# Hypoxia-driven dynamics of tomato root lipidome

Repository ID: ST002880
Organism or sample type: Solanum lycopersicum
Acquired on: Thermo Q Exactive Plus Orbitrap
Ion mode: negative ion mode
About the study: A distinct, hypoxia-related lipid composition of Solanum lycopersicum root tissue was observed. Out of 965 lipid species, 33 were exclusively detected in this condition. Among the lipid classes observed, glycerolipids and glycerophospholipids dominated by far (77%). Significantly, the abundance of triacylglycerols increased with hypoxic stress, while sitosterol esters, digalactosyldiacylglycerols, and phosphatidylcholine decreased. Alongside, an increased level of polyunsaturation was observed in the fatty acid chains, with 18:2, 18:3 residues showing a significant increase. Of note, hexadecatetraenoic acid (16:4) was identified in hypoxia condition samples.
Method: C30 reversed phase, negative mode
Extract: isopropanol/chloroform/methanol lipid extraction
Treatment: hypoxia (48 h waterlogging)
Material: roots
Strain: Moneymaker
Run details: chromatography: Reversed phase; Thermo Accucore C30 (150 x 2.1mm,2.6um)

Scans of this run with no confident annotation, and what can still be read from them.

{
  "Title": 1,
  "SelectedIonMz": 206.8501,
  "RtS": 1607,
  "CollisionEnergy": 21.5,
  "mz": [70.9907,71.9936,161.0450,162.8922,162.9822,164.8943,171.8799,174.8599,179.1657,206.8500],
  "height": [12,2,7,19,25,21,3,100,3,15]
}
Likely inorganic or metal-containing ion. The spectrum may be mixed.

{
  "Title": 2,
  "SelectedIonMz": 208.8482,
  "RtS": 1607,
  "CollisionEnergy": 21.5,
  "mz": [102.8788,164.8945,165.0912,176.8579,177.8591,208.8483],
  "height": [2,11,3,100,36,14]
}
Likely inorganic or metal-containing ion.

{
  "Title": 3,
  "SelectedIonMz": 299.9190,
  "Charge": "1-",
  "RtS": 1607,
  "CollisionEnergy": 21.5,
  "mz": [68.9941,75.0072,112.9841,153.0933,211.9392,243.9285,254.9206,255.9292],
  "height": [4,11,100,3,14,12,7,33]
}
Likely inorganic or metal-containing ion.

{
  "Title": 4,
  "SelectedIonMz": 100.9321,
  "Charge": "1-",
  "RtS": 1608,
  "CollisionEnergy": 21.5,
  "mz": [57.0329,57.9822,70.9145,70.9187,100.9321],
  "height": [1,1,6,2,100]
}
Likely inorganic or metal-containing ion.

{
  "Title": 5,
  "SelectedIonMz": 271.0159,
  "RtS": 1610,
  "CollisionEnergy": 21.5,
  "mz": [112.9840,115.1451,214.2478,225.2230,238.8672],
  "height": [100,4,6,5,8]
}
Likely inorganic or metal-containing ion.

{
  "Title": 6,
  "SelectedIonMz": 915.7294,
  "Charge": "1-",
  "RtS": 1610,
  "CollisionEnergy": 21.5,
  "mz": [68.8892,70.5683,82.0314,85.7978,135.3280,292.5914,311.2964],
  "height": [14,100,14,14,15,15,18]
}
Best ion formula, uncertain: C56H99O9-. Much of the strong signal is not assigned to this ion.

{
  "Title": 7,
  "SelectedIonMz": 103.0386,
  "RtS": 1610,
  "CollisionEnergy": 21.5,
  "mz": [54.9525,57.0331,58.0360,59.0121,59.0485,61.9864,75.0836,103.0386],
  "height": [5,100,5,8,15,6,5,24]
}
Neutral losses: CO2 to 59.0485, CH2O2 to 57.0331. No confident formula. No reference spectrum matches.

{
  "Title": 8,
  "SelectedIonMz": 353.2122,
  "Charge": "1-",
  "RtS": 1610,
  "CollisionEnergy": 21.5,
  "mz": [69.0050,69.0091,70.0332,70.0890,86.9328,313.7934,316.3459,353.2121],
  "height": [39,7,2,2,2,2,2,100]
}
Best ion formula, uncertain: C23H29O3-. This scan alone may not settle the call.

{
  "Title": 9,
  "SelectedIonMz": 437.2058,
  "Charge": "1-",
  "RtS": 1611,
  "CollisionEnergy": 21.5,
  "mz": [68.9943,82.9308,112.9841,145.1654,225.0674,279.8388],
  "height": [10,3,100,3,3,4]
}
Best ion formula, uncertain: C23H30N2NaO5-. Another ion of the same compound would help confirm this. Much of the strong signal is not assigned to this ion.

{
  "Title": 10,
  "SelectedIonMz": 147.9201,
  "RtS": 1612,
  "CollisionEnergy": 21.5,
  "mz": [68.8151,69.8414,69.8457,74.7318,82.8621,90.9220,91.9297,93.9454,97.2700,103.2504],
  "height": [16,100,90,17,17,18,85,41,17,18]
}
Likely inorganic or metal-containing ion. This scan alone may not settle the call.

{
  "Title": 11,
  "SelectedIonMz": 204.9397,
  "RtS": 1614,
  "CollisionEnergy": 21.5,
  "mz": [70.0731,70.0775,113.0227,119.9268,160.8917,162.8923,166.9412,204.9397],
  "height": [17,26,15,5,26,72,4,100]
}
Likely inorganic or metal-containing ion.

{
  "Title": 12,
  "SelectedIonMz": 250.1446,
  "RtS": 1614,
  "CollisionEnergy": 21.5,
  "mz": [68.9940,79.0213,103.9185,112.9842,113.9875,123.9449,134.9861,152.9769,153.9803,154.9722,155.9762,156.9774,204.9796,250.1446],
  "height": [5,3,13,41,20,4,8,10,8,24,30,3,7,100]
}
Likely inorganic or metal-containing ion. The spectrum may be mixed.

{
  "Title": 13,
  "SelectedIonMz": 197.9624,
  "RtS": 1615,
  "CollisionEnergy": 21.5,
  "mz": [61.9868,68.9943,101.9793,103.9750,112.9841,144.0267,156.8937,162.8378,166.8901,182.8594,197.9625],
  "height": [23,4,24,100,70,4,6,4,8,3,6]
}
Likely inorganic or metal-containing ion.

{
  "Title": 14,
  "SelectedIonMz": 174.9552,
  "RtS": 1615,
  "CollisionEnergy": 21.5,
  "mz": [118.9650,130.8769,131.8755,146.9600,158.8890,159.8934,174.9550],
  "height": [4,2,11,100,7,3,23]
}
Likely inorganic or metal-containing ion.

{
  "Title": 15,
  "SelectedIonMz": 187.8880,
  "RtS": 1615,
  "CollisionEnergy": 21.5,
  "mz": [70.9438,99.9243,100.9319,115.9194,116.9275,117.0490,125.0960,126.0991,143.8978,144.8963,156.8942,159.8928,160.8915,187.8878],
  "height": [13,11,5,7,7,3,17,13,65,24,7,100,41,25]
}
Likely inorganic or metal-containing ion.

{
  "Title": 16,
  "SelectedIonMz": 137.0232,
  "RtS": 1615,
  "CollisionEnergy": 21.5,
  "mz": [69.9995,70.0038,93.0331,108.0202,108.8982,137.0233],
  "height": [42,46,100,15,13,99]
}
Likely inorganic or metal-containing ion. This scan alone may not settle the call.

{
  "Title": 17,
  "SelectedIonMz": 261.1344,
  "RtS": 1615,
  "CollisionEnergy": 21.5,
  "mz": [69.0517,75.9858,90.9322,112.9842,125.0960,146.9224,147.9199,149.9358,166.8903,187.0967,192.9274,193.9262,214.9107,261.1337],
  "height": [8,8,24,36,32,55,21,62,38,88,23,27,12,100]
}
The ion is C12H21O6-.

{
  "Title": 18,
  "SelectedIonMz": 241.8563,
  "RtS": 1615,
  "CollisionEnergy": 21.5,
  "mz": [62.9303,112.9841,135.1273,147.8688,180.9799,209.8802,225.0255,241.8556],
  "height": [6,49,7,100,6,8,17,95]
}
Likely inorganic or metal-containing ion. This scan alone may not settle the call.

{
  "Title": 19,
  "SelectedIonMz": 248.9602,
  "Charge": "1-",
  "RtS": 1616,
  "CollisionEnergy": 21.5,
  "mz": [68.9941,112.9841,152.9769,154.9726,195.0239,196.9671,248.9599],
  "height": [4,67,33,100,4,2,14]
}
Likely inorganic or metal-containing ion.

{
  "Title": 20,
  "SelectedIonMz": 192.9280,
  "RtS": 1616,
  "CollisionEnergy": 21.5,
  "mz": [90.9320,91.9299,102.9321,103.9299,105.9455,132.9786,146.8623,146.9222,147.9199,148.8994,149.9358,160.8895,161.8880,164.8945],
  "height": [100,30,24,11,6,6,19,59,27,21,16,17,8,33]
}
Likely inorganic or metal-containing ion.

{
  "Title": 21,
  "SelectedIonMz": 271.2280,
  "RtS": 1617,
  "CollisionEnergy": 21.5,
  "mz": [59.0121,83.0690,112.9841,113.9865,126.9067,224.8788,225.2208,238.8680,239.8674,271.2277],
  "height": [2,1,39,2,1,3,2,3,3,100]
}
Best ion formula, uncertain: C16H31O3-. This scan alone may not settle the call. The spectrum may be mixed.

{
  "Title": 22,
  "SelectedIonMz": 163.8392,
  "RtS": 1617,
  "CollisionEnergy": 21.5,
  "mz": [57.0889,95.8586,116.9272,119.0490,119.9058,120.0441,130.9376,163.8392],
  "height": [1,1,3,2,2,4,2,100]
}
Likely inorganic or metal-containing ion. This scan alone may not settle the call.

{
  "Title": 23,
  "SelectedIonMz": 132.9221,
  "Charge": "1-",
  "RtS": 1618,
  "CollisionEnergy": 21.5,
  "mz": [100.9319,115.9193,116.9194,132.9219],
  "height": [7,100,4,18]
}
Likely inorganic or metal-containing ion. This scan alone may not settle the call.

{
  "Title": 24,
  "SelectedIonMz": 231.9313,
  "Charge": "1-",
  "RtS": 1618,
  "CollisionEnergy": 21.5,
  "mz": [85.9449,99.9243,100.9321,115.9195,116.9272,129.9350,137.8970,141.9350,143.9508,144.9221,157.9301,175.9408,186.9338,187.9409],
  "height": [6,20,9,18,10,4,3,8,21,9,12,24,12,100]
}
Likely inorganic or metal-containing ion.

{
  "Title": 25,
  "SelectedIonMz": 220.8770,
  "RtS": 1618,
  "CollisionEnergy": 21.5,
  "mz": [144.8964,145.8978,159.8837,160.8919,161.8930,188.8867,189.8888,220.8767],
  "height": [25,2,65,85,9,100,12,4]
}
Likely inorganic or metal-containing ion.

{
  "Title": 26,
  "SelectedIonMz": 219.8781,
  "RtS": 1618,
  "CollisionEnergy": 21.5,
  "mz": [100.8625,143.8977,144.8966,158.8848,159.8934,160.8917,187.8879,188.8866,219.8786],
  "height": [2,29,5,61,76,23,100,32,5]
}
Likely inorganic or metal-containing ion.

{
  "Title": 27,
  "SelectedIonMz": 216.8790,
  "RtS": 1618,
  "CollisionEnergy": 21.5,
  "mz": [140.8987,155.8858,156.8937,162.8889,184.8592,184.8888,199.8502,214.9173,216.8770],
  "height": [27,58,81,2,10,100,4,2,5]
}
Likely inorganic or metal-containing ion.

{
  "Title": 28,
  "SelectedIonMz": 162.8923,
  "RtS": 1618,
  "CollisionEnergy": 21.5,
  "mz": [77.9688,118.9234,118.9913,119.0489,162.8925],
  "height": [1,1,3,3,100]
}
Likely inorganic or metal-containing ion. This scan alone may not settle the call.

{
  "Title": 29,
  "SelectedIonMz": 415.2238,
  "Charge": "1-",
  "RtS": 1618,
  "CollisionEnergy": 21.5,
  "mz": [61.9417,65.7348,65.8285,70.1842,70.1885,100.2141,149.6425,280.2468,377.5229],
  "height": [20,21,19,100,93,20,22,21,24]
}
Best ion formula, uncertain: C23H31N2O5-. Another ion of the same compound would help confirm this. Much of the strong signal is not assigned to this ion.
